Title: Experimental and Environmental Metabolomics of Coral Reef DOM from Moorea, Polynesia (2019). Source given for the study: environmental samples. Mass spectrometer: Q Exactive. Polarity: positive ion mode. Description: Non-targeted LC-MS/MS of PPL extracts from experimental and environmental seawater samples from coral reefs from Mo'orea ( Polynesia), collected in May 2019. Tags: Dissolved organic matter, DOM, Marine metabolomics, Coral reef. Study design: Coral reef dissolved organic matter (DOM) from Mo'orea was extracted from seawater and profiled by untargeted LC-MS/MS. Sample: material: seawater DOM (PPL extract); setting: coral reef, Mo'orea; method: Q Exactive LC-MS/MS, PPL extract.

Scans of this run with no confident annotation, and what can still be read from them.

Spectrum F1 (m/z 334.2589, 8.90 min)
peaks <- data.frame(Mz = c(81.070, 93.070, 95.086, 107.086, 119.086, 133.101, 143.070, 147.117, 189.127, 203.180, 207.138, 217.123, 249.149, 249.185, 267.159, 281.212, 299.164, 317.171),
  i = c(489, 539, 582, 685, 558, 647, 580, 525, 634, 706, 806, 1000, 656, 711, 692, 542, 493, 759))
Ion formula probably C17H36NO5+. This spectrum alone may not be enough to confirm it.
Peak formulas, by exact mass: 281.212 C17H29O3+ loss of 2 H2O + NH3 | 249.185 C16H25O2+ loss of CH11NO3 | 203.180 C15H23+ | 147.117 C11H15+ | 143.070 C7H11O3+ | 133.101 C10H13+ | 119.086 C9H11+ | 107.086 C8H11+ | 95.086 C7H11+ | 93.070 C7H9+ | 81.070 C6H9+

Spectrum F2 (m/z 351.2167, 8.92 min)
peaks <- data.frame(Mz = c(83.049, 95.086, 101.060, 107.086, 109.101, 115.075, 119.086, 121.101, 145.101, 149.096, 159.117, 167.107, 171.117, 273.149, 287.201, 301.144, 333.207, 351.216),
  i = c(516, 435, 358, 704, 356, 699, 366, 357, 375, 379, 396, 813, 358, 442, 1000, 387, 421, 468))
The ion is C20H31O5+. A better scan would help confirm this.
Peak formulas, by exact mass: 351.216 precursor | 333.207 C20H29O4+ loss of H2O | 287.201 C19H27O2+ loss of CH2O2 + H2O | 273.149 C17H21O3+ loss of C3H10O2 | 171.117 C13H15+ | 167.107 C10H15O2+ | 159.117 C12H15+ | 149.096 C10H13O+ | 145.101 C11H13+ | 121.101 C9H13+ | 119.086 C9H11+ | 115.075 C6H11O2+ | 109.101 C8H13+ | 107.086 C8H11+ | 101.060 C5H9O2+ | 95.086 C7H11+ | 83.049 C5H7O+

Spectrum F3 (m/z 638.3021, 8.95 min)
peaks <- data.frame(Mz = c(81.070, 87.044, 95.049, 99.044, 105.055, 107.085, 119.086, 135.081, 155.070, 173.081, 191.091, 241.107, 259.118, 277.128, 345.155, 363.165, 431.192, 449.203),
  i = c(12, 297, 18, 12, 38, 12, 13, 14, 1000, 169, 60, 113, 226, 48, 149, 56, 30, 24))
Likely CC(O)CC(=O)OC(C)CC(=O)OC(C)CC(=O)OC(C)CC(=O)OC(C)CC(=O)OC(C)CC(=O)OC(C)CC(=O)O (C28H44O15, [M+NH4]+). Likely class: Carboxylic acids and derivatives.
Possible structures for C28H44O15 [M+NH4]+ (probability): CC(O)CC(=O)OC(C)CC(=O)OC(C)CC(=O)OC(C)CC(=O)OC(C)CC(=O)OC(C)CC(=O)OC(C)CC(=O)O, p=75% | other, p=25%
Peak formulas, by exact mass: 363.165 C16H27O9+ | 345.155 C16H25O8+ | 277.128 C12H21O7+ | 259.118 C12H19O6+ | 241.107 C12H17O5+ | 191.091 C8H15O5+ | 173.081 C8H13O4+ | 155.070 C8H11O3+ | 87.044 C4H7O2+

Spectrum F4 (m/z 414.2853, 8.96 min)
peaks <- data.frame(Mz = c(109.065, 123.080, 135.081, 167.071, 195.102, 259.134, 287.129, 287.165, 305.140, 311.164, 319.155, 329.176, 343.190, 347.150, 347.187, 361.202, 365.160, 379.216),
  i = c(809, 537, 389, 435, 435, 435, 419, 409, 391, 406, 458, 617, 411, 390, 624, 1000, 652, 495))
Ion C22H40NO6+, likely [M+NH4]+ of C22H36O6; structure open.

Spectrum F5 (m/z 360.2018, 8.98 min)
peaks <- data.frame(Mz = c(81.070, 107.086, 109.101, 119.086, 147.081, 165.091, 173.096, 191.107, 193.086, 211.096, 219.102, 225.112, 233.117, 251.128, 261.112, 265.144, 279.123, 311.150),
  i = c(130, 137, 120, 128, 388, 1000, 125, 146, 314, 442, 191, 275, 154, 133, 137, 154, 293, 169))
Ion formula probably C17H30NO7+.
Peak formulas, by exact mass: 279.123 C15H19O5+ loss of C2H11NO2 | 265.144 C15H21O4+ loss of C2H9NO3 | 261.112 C15H17O4+ loss of C2H13NO3 | 251.128 C14H19O4+ | 233.117 C14H17O3+ | 225.112 C12H17O4+ | 211.096 C11H15O4+ | 193.086 C11H13O3+ | 191.107 C12H15O2+ | 173.096 C12H13O+ | 165.091 C10H13O2+ | 147.081 C10H11O+ | 119.086 C9H11+ | 109.101 C8H13+ | 107.086 C8H11+ | 81.070 C6H9+

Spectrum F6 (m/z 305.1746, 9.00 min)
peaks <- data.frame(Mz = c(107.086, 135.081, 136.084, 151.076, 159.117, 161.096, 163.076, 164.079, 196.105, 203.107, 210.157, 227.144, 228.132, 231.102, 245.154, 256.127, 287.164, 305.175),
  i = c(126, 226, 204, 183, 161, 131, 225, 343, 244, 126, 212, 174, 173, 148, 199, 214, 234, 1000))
The ion is C18H25O4+.
Peak formulas, by exact mass: 305.175 precursor | 287.164 C18H23O3+ loss of H2O | 245.154 C16H21O2+ loss of C2H4O2 | 231.102 C14H15O3+ loss of C4H10O | 227.144 C16H19O+ loss of C2H6O3 | 203.107 C13H15O2+ | 163.076 C10H11O2+ | 161.096 C11H13O+ | 159.117 C12H15+ | 151.076 C9H11O2+ | 135.081 C9H11O+ | 107.086 C8H11+

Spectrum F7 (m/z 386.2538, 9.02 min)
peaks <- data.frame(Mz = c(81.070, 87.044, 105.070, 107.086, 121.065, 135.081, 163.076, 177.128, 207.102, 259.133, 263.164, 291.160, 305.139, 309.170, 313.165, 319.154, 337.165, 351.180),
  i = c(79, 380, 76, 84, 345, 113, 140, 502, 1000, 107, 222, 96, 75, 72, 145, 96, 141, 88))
Likely Cc1cc(CCC(=O)OCCOCCOCCO)cc(C(C)(C)C)c1O (C20H32O6, [M+NH4]+). Likely class: Benzene and substituted derivatives.
Possible structures for C20H32O6 [M+NH4]+ (probability): Cc1cc(CCC(=O)OCCOCCOCCO)cc(C(C)(C)C)c1O, p=73% | other, p=27%
Peak formulas, by exact mass: 313.165 C16H25O6+ (piece *c1cc(CCC(=O)OCCOCCOCCO)cc(C)c1O) | 309.170 C17H25O5+ loss of C3H11NO | 291.160 C17H23O4+ loss of C3H13NO2 | 207.102 C12H15O3+ | 177.128 C12H17O+ (piece *Cc1cc(C)c(O)c(C(C)(C)C)c1) | 163.076 C10H11O2+ | 135.081 C9H11O+ | 121.065 C8H9O+ | 107.086 C8H11+ | 105.070 C8H9+ | 87.044 C4H7O2+ | 81.070 C6H9+

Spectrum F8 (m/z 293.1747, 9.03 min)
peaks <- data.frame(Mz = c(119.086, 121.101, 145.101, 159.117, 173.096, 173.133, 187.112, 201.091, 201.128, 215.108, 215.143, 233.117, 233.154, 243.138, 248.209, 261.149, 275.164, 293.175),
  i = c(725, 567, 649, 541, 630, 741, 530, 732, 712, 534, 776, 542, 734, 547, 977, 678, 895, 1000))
The ion is C17H25O4+.
Peak formulas, by exact mass: 293.175 precursor | 275.164 C17H23O3+ loss of H2O | 261.149 C16H21O3+ loss of CH4O | 243.138 C16H19O2+ loss of CH6O2 | 233.154 C15H21O2+ loss of C2H4O2 | 233.117 C14H17O3+ loss of C3H8O | 215.143 C15H19O+ loss of C2H6O3 | 215.108 C14H15O2+ loss of C3H10O2 | 201.128 C14H17O+ loss of C3H8O3 | 187.112 C13H15O+ | 173.133 C13H17+ | 173.096 C12H13O+ | 159.117 C12H15+ | 145.101 C11H13+ | 121.101 C9H13+ | 119.086 C9H11+

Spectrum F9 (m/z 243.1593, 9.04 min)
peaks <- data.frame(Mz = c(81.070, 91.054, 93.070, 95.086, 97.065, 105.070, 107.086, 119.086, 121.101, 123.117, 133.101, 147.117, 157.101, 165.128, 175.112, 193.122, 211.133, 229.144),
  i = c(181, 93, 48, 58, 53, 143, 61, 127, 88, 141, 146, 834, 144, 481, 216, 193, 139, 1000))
Tentatively the lipid FA 12:2;O2 methyl ester (C13H22O4, [M+H]+).
Peak formulas, by exact mass: 229.144 C12H21O4+ loss of CH2 | 211.133 C12H19O3+ loss of CH4O | 193.122 C12H17O2+ loss of CH6O2 | 175.112 C12H15O+ loss of CH8O3 | 165.128 C11H17O+ loss of C2H6O3 | 157.101 C12H13+ loss of CH10O4 | 147.117 C11H15+ loss of C2H8O4 | 133.101 C10H13+ | 123.117 C9H15+ | 121.101 C9H13+ | 119.086 C9H11+ | 107.086 C8H11+ | 105.070 C8H9+ | 97.065 C6H9O+ | 95.086 C7H11+ | 93.070 C7H9+ | 91.054 C7H7+ | 81.070 C6H9+

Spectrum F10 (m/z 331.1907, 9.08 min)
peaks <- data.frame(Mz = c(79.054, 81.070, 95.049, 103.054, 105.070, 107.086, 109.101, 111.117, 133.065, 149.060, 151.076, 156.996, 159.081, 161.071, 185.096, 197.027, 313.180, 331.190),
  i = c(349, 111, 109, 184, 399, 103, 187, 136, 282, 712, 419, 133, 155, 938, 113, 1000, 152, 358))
The ion is C20H27O4+.
Peak formulas, by exact mass: 331.190 precursor | 313.180 C20H25O3+ loss of H2O | 185.096 C13H13O+ | 159.081 C11H11O+ | 151.076 C9H11O2+ | 149.060 C9H9O2+ | 133.065 C9H9O+ | 111.117 C8H15+ | 109.101 C8H13+ | 107.086 C8H11+ | 105.070 C8H9+ | 103.054 C8H7+ | 95.049 C6H7O+ | 81.070 C6H9+ | 79.054 C6H7+

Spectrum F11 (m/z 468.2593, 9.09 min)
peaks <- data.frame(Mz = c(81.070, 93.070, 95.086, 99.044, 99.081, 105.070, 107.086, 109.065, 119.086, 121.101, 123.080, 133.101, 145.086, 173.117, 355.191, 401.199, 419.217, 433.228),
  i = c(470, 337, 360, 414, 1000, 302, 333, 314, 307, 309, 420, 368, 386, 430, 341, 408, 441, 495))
Ion formula probably C24H38NO8+.
Peak formulas, by exact mass: 355.191 C22H27O4+ | 173.117 C9H17O3+ | 145.086 C7H13O3+ | 133.101 C10H13+ | 123.080 C8H11O+ | 121.101 C9H13+ | 119.086 C9H11+ | 109.065 C7H9O+ | 107.086 C8H11+ | 105.070 C8H9+ | 99.081 C6H11O+ | 99.044 C5H7O2+ | 95.086 C7H11+ | 93.070 C7H9+ | 81.070 C6H9+

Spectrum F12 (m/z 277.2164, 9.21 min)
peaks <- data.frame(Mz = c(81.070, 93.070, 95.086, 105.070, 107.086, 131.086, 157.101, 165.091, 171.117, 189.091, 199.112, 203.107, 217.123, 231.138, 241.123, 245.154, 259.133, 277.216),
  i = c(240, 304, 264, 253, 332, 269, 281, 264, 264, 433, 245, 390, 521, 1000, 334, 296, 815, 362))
The ion is C18H29O2+.

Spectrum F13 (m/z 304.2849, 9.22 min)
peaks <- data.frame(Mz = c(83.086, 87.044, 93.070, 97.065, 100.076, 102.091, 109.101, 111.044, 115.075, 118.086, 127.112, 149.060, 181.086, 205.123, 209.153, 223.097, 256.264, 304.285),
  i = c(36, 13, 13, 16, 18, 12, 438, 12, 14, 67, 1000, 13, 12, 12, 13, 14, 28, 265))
Ion C17H38NO3+, likely [M+NH4]+ of C17H34O3; structure open.
Peak formulas, by exact mass: 304.285 precursor | 127.112 C8H15O+ | 109.101 C8H13+

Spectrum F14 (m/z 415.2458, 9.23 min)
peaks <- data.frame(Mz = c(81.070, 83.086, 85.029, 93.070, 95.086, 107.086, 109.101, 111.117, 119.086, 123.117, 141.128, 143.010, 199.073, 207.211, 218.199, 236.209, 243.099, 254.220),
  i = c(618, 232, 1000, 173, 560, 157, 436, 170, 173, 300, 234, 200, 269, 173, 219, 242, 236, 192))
Ion formula probably C23H36NaO5+. Another ion of the same compound would help confirm this.
Peak formulas, by exact mass: 243.099 C13H16NaO3+ | 207.211 C15H27+ | 199.073 C11H12NaO2+ | 143.010 C7H4NaO2+ | 141.128 C9H17O+ | 123.117 C9H15+ | 119.086 C9H11+ | 111.117 C8H15+ | 109.101 C8H13+ | 107.086 C8H11+ | 95.086 C7H11+ | 93.070 C7H9+ | 85.029 C4H5O2+ | 83.086 C6H11+ | 81.070 C6H9+

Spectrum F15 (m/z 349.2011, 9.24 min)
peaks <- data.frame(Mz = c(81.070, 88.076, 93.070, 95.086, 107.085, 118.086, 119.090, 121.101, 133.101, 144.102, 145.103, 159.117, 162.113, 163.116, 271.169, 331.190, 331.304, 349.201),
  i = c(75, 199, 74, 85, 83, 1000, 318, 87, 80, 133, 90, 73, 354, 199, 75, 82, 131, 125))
Ion C20H29O5+, likely [M+H]+ of C20H28O5; structure open.

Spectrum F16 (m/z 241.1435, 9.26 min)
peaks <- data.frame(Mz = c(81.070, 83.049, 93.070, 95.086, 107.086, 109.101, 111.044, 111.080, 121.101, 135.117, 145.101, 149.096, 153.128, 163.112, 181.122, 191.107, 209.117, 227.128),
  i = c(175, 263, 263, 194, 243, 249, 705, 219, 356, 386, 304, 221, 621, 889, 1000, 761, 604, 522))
Ion C13H21O4+, likely [M+H]+ of C13H20O4; structure open.
Possible structures for C13H20O4 [M+H]+ (probability): methyl 7-(3-hydroxy-5-oxocyclopenten-1-yl)heptanoate, COC(=O)CCCCCCC1=CC(O)CC1=O, p=9% | methyl 7-(2,5-dioxocyclopentyl)heptanoate, COC(=O)CCCCCCC1C(=O)CCC1=O, p=9% | methyl 7-(2-methyl-5-oxo-2H-furan-4-yl)heptanoate, COC(=O)CCCCCCC1=CC(C)OC1=O, p=4% | methyl 7-(4-hydroxy-5-oxocyclopenten-1-yl)heptanoate, COC(=O)CCCCCCC1=CCC(O)C1=O, p=4% | other, p=74%
Peak formulas, by exact mass: 227.128 C12H19O4+ loss of CH2 | 209.117 C12H17O3+ loss of CH4O | 191.107 C12H15O2+ loss of CH6O2 | 181.122 C11H17O2+ loss of C2H4O2 | 163.112 C11H15O+ loss of C2H6O3 | 153.128 C10H17O+ loss of C3H4O3 | 149.096 C10H13O+ loss of C3H8O3 | 145.101 C11H13+ loss of C2H8O4 | 135.117 C10H15+ | 121.101 C9H13+ | 111.080 C7H11O+ | 111.044 C6H7O2+ | 109.101 C8H13+ | 107.086 C8H11+ | 95.086 C7H11+ | 93.070 C7H9+ | 83.049 C5H7O+ | 81.070 C6H9+

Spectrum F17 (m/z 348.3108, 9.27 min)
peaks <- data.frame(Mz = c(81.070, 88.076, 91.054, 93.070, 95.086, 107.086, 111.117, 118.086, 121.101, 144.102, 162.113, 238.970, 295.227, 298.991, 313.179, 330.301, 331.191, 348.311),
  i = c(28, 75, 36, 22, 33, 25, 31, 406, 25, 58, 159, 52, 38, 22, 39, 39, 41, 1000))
Ion C19H42NO4+, likely [M+H]+ of C19H41NO4; structure open.
Possible structures for C19H41NO4 [M+H]+ (probability): 1-[bis(2-hydroxyethyl)amino]-3-dodecoxypropan-2-ol, CCCCCCCCCCCCOCC(O)CN(CCO)CCO, p=47% | other, p=53%
Peak formulas, by exact mass: 348.311 precursor | 330.301 C19H40NO3+ loss of H2O | 162.113 C7H16NO3+ | 144.102 C7H14NO2+ | 121.101 C9H13+ | 118.086 C5H12NO2+ | 111.117 C8H15+ | 107.086 C8H11+ | 95.086 C7H11+ | 93.070 C7H9+ | 91.054 C7H7+ | 88.076 C4H10NO+ | 81.070 C6H9+

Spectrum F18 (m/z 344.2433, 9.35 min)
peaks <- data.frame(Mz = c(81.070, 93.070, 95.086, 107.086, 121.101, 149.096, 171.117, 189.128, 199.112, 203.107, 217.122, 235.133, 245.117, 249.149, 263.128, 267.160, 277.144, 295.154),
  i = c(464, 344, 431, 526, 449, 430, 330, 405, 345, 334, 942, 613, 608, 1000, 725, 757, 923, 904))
Ion formula probably C18H34NO5+.
Peak formulas, by exact mass: 267.160 C15H23O4+ loss of C3H11NO | 249.149 C15H21O3+ loss of C3H13NO2 | 189.128 C13H17O+ | 171.117 C13H15+ | 149.096 C10H13O+ | 121.101 C9H13+ | 107.086 C8H11+ | 95.086 C7H11+ | 93.070 C7H9+ | 81.070 C6H9+

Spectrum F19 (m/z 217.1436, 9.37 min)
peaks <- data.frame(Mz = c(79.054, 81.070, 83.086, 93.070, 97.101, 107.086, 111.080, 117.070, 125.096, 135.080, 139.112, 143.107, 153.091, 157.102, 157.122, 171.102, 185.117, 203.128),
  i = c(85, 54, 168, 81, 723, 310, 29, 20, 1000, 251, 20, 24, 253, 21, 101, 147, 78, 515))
Likely Dimethyl azelate, COC(=O)CCCCCCCC(=O)OC (C11H20O4, [M+H]+). Likely class: Fatty Acyls.
Possible structures for C11H20O4 [M+H]+ (probability): Dimethyl azelate, COC(=O)CCCCCCCC(=O)OC, p=71% | 10-Methoxy-10-oxodecanoic acid, COC(=O)CCCCCCCCC(=O)O, p=4% | other, p=25%
Peak formulas, by exact mass: 203.128 C10H19O4+ loss of CH2 | 185.117 C10H17O3+ loss of CH4O | 171.102 C9H15O3+ loss of C2H6O | 157.122 C9H17O2+ (piece *CCCCCCCC(=O)OC) | 153.091 C9H13O2+ loss of C2H8O2 | 135.080 C9H11O+ loss of C2H10O3 | 125.096 C8H13O+ loss of C3H8O3 | 107.086 C8H11+ | 97.101 C7H13+ | 93.070 C7H9+ | 83.086 C6H11+ | 81.070 C6H9+ | 79.054 C6H7+

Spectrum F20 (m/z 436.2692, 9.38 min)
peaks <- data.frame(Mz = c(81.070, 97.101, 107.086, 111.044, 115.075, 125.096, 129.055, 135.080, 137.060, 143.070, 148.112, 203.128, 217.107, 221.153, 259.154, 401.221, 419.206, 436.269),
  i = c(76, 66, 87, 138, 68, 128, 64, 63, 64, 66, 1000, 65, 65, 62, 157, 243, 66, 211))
Ion formula probably C24H38NO6+. Another ion of the same compound would help confirm this.
Peak formulas, by exact mass: 436.269 precursor | 259.154 C13H23O5+ | 221.153 C14H21O2+ | 217.107 C10H17O5+ | 203.128 C10H19O4+ | 148.112 C10H14N+ | 143.070 C7H11O3+ | 137.060 C8H9O2+ | 135.080 C9H11O+ | 129.055 C6H9O3+ | 125.096 C8H13O+ | 115.075 C6H11O2+ | 111.044 C6H7O2+ | 107.086 C8H11+ | 97.101 C7H13+ | 81.070 C6H9+

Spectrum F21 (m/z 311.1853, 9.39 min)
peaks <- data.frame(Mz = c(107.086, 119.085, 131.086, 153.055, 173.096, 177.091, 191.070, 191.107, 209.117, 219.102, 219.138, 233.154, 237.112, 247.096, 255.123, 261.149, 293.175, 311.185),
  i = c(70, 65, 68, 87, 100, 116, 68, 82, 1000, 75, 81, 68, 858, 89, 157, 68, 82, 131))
Ion C17H27O5+, likely [M+H]+ of C17H26O5; structure open.
Peak formulas, by exact mass: 311.185 precursor | 293.175 C17H25O4+ loss of H2O | 261.149 C16H21O3+ loss of CH6O2 | 255.123 C13H19O5+ loss of C4H8 | 237.112 C13H17O4+ loss of C4H10O | 233.154 C15H21O2+ loss of C2H6O3 | 219.138 C14H19O2+ loss of C3H8O3 | 209.117 C12H17O3+ | 191.107 C12H15O2+ | 177.091 C11H13O2+ | 153.055 C8H9O3+ | 131.086 C10H11+ | 119.085 C9H11+ | 107.086 C8H11+

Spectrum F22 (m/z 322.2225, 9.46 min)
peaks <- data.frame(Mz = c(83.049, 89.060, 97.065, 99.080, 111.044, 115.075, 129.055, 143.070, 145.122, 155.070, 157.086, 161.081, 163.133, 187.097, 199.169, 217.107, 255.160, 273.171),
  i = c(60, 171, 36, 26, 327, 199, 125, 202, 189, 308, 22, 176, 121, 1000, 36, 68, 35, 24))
The ion is C15H32NO6+.
Peak formulas, by exact mass: 163.133 C8H19O3+ | 161.081 C7H13O4+ | 155.070 C8H11O3+ | 145.122 C8H17O2+ | 143.070 C7H11O3+ | 129.055 C6H9O3+ | 115.075 C6H11O2+ | 111.044 C6H7O2+ | 89.060 C4H9O2+ | 83.049 C5H7O+

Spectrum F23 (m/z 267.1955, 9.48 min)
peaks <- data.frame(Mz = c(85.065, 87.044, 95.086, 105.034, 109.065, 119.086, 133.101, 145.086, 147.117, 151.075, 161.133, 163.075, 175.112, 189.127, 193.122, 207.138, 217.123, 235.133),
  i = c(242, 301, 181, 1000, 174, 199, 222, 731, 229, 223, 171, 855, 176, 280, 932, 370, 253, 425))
Ion C16H27O3+, likely [M+H]+ of C16H26O3; structure open.
Peak formulas, by exact mass: 207.138 C13H19O2+ loss of C3H8O | 193.122 C12H17O2+ loss of C4H10O | 189.127 C13H17O+ loss of C3H10O2 | 161.133 C12H17+ | 151.075 C9H11O2+ | 147.117 C11H15+ | 145.086 C7H13O3+ | 133.101 C10H13+ | 119.086 C9H11+ | 109.065 C7H9O+ | 105.034 C7H5O+ | 95.086 C7H11+ | 87.044 C4H7O2+ | 85.065 C5H9O+

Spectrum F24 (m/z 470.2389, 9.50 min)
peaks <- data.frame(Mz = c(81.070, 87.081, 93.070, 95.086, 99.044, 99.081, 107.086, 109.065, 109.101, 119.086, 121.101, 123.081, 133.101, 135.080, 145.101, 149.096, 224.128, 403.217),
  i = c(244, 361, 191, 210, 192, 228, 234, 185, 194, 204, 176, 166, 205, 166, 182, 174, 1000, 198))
The ion is C23H36NO9+. A better scan would help confirm this.
Peak formulas, by exact mass: 224.128 C12H18NO3+ | 149.096 C10H13O+ | 145.101 C11H13+ | 135.080 C9H11O+ | 133.101 C10H13+ | 123.081 C8H11O+ | 121.101 C9H13+ | 119.086 C9H11+ | 109.101 C8H13+ | 109.065 C7H9O+ | 107.086 C8H11+ | 99.081 C6H11O+ | 99.044 C5H7O2+ | 95.086 C7H11+ | 93.070 C7H9+ | 87.081 C5H11O+ | 81.070 C6H9+

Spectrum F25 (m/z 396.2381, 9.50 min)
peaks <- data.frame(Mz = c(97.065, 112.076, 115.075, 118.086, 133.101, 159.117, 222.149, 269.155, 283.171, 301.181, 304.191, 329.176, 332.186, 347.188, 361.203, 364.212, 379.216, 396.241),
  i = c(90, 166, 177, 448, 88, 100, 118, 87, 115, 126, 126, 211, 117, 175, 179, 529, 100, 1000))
Precursor loses CH4O to 364.212. By mass alone: 159.117 C12H15+, 133.101 C10H13+, 118.086 C5H12NO2+, 115.075 C6H11O2+, 112.076 C6H10NO+, 97.065 C6H9O+. Tentative formulas, best first: C21H34NO6+ (72% of fragment height).
